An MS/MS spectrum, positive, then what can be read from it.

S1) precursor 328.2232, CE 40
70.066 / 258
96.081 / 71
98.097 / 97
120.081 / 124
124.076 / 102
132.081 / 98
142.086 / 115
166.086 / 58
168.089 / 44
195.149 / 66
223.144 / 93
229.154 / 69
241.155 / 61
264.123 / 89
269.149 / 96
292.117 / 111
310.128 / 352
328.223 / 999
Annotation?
Best ion formula, uncertain: C16H30N3O4+. This spectrum alone may not be enough to confirm it. (p = 0.81) The spectrum may be mixed. RT 4.9 min.
Annotated peaks: 328.223 C16H30N3O4+ (precursor) | 269.149 C13H21N2O4+ loss of C3H9N | 241.155 C12H21N2O3+ loss of C4H9NO | 229.154 C11H21N2O3+ loss of C5H9NO | 223.144 C12H19N2O2+ | 195.149 C11H19N2O+ | 168.089 C8H12N2O2+• | 166.086 C9H12NO2+ | 142.086 C7H12NO2+ | 132.081 C9H10N+ | 124.076 C7H10NO+ | 120.081 C8H10N+ | 98.097 C6H12N+ | 96.081 C6H10N+ | 70.066 C4H8N+

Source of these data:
Organism: Triticum aestivum
Mass spectrometer: Thermo Q Exactive HF-X Orbitrap
This injection: method: positive polarity, C18; strain: Zhoumai 22; extract: 80% methanol; material: grain; sample source: wheat grains; cultivar: ZM22
Dataset: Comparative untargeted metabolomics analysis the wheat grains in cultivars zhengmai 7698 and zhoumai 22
